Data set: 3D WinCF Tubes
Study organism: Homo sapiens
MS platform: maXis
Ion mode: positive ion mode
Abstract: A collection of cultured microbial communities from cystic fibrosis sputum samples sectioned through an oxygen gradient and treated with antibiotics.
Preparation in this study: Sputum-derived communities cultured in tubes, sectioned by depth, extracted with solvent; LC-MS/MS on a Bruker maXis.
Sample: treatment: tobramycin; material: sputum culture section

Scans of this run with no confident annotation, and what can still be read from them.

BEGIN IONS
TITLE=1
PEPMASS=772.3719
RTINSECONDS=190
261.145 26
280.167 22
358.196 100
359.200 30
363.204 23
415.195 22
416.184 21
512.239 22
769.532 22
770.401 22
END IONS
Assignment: C33H54N7O14+; most likely C33H53N7O14 as [M+H]+. No structure assigned. A better scan would help confirm this.
Peak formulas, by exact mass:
512.239: C15H38N5O14+

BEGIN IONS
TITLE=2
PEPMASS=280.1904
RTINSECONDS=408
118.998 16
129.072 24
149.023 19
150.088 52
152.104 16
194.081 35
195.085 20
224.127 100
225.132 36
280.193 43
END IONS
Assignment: Ion formula probably C16H26NO3+. Much of the strong signal is not assigned to this ion.

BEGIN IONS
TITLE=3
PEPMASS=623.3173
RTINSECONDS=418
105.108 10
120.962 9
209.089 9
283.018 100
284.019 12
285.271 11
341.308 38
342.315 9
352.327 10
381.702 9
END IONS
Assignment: A weak lead: LPI 18:0, C27H53O12P, [M+Na]+.

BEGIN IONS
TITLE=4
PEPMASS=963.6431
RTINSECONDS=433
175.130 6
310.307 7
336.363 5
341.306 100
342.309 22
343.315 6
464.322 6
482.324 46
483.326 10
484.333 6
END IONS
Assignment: Ion formula probably C46H97N2O14P2+. Likely class: Glycerophospholipids.
Peak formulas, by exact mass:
336.363: C23H46N+

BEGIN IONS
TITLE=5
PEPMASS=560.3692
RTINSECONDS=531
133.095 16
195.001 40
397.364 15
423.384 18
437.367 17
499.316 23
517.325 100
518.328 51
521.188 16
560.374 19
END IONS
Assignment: A weak lead: LPE 22:0, C27H56NO7P, [M+Na]+.
Peak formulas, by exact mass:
195.001: C3H9NaO6P+
397.364: C25H49O3+
499.316: C25H49NaO6P+ loss of C2H7NO
517.325: C25H51NaO7P+ loss of C2H5N

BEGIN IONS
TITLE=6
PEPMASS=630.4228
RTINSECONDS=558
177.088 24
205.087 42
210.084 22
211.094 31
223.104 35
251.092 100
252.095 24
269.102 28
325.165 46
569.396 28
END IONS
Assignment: Ion formula probably C33H60NO10+. A better scan would help confirm this.
Peak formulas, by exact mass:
211.094: C11H15O4+
251.092: C13H15O5+
269.102: C13H17O6+
325.165: C17H25O6+

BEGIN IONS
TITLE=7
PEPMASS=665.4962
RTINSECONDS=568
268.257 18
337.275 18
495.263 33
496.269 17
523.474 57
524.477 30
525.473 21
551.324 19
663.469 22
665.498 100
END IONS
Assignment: Ion formula probably C35H71NO8P+. What was isolated is the M+1 isotope of that ion.

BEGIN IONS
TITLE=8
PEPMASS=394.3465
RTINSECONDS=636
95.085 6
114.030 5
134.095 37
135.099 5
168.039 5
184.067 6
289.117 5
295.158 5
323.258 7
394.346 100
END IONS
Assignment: Tentatively DODPA, CC(C)(C)CC(C)(C)c1ccc(Nc2ccc(C(C)(C)CC(C)(C)C)cc2)cc1 (C28H43N, [M+H]+).

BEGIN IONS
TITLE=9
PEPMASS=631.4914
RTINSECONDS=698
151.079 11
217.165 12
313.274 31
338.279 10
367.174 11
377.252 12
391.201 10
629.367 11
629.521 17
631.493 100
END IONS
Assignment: Ion formula probably C39H67O6+. A better scan would help confirm this.

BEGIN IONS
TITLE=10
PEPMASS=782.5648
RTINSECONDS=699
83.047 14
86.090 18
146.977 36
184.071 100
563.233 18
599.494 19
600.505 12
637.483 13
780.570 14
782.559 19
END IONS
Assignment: A weak lead: PC 36:4, C44H80NO8P, [M+H]+.
Peak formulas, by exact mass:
600.505: C35H71NO4P+
782.559: C44H81NO8P+ (precursor)

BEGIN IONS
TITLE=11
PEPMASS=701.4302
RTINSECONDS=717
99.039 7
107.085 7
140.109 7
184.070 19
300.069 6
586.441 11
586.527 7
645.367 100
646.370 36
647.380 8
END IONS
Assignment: Neutral losses: C4H8 to 645.367. Small ions: 107.085 C8H11+. No confident formula. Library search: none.

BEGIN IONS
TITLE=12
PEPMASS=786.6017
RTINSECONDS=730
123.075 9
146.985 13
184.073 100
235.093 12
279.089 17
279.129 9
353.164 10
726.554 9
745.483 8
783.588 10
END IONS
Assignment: Ion formula probably C44H85NO8P+. Likely class: Glycerophospholipids.

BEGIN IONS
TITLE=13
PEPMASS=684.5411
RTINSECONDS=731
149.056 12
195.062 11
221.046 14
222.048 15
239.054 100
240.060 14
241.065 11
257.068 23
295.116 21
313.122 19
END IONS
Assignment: No confident formula. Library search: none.

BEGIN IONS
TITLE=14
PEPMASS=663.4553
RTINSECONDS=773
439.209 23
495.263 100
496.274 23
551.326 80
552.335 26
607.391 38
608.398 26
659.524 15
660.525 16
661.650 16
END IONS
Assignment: C42H64O4P+; most likely C42H63O4P as [M+H]+. No structure assigned. Likely class: Organic phosphoric acids and derivatives.
Structure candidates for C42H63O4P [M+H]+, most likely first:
0.43 Tris(2,4-di-tert-butylphenyl)phosphate, CC(C)(C)c1ccc(OP(=O)(Oc2ccc(C(C)(C)C)cc2C(C)(C)C)Oc2ccc(C(C)(C)C)cc2C(C)(C)C)c(C(C)(C)C)c1
0.07 tris(2,6-ditert-butylphenyl) phosphate, CC(C)(C)c1cccc(C(C)(C)C)c1OP(=O)(Oc1c(C(C)(C)C)cccc1C(C)(C)C)Oc1c(C(C)(C)C)cccc1C(C)(C)C
0.04 tris(2,5-ditert-butylphenyl) phosphate, CC(C)(C)c1ccc(C(C)(C)C)c(OP(=O)(Oc2cc(C(C)(C)C)ccc2C(C)(C)C)Oc2cc(C(C)(C)C)ccc2C(C)(C)C)c1
0.46 not listed
Peak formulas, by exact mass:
495.263: C30H40O4P+
551.326: C34H48O4P+
607.391: C38H56O4P+ loss of C4H8
